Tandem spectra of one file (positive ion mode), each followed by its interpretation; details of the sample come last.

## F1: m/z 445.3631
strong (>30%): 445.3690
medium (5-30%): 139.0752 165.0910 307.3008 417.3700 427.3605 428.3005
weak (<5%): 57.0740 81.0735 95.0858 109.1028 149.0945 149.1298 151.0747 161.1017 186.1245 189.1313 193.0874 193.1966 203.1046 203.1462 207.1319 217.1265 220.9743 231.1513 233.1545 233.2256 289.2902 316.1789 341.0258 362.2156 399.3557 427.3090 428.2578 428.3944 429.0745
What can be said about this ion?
Losses from the precursor: CO to 417.3700, CH2O2 to 399.3557. Fragments with one fitting formula: 95.0858 C7H11+. No confident formula. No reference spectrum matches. It comes off at 572 s.

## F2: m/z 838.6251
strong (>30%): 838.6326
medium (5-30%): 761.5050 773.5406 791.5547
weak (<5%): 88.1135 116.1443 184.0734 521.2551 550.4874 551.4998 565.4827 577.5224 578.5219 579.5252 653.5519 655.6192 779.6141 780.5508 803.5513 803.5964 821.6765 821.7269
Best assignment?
Fragments with one fitting formula: 116.1443 C7H18N+, 88.1135 C5H14N+. No confident formula. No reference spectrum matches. It comes off at 581 s.

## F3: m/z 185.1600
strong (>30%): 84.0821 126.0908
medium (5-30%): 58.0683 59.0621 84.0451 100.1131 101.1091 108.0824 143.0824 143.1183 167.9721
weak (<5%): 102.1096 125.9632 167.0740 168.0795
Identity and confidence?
No confident formula. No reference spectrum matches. It comes off at 742 s.

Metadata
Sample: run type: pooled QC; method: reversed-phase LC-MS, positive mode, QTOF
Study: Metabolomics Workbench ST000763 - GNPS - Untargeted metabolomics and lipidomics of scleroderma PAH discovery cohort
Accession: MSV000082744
